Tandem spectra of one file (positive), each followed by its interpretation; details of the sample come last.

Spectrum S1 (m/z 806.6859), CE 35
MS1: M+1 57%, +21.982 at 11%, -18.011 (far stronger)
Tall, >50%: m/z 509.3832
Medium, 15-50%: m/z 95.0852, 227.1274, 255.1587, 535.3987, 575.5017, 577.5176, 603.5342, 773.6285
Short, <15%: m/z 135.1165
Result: By mass alone: 135.1165 C10H15+, 95.0852 C7H11+. RT 541 s.

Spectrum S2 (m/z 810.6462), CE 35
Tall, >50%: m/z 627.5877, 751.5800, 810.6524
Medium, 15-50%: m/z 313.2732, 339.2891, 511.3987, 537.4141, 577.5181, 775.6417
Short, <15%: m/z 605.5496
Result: Unassigned. The spectrum may be mixed. RT 539 s.

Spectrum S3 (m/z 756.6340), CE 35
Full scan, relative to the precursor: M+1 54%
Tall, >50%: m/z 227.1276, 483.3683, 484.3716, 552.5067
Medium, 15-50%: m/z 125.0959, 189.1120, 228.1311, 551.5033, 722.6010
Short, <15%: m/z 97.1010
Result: Ion formula probably C44H86NO8+. Another ion of the same compound would help confirm this. RT 542 s.

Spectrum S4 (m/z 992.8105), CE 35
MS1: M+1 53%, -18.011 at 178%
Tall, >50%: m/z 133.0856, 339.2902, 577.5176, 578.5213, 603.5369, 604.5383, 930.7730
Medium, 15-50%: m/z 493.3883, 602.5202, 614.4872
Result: By mass alone: 133.0856 C6H13O3+. Possible markers: 133.0856 (polyethylene glycol unit). RT 537 s.

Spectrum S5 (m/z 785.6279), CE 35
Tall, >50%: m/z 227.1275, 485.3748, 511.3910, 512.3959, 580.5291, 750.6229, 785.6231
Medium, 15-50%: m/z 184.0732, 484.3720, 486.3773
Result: Unassigned. The spectrum may be mixed. RT 541 s.

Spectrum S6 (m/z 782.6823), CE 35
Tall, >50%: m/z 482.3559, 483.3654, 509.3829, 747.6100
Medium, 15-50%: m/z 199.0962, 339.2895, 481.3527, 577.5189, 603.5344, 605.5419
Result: No annotation. RT 538 s.

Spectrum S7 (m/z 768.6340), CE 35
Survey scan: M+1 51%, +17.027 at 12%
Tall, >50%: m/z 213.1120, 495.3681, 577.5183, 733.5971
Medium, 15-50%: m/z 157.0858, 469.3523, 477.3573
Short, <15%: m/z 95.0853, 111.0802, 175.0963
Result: Ion formula probably C45H86NO8+. RT 542 s.

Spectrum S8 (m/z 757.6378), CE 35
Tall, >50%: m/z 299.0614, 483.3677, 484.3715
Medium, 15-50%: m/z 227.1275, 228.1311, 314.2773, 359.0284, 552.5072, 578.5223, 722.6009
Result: Not annotated. The spectrum may be mixed. RT 539 s.

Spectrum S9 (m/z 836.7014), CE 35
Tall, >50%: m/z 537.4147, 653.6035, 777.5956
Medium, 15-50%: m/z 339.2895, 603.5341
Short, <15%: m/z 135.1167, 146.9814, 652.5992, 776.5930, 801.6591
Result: By mass alone: 135.1167 C10H15+. The spectrum may be mixed. RT 538 s.

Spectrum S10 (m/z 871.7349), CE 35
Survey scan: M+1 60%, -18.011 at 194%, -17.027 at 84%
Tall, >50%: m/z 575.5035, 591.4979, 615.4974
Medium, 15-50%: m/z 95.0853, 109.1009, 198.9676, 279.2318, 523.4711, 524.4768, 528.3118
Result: Ion formula probably C53H100NaO7+. This spectrum alone may not be enough to confirm it. RT 539 s.

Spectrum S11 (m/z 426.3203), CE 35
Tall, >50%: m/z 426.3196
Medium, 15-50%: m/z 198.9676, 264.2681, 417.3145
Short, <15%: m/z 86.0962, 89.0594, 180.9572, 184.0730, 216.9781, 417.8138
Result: Ion formula probably C24H44NO5+. A better scan would help confirm this. RT 538 s.

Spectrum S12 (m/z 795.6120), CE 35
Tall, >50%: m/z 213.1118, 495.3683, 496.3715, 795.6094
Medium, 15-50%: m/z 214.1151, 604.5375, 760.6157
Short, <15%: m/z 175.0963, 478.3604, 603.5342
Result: Ion formula probably C48H84NaO7+. The spectrum may be mixed. RT 540 s.

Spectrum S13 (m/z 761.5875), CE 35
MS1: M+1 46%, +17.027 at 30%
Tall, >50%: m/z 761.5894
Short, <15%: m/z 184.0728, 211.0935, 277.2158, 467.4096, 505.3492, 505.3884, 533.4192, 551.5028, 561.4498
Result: Unknown. RT 541 s.

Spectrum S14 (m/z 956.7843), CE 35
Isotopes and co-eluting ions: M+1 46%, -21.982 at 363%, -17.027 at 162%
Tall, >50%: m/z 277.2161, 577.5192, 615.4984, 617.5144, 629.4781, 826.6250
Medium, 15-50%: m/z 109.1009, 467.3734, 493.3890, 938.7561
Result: By mass alone: 109.1009 C8H13+. RT 537 s.

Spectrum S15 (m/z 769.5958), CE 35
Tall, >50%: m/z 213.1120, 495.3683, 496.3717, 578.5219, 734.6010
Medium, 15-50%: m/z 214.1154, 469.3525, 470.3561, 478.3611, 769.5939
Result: Ion formula probably C46H82NaO7+. The spectrum may be mixed. RT 541 s.

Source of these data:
Species: Homo sapiens
Acquired on: Obitrap ID-X Tribrid
Material: tibial bone
Clinical group: deceased body donor
Method: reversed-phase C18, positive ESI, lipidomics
Time: 2-10 days (fresh, pre-placement)
Decomposition stage: Fresh
Data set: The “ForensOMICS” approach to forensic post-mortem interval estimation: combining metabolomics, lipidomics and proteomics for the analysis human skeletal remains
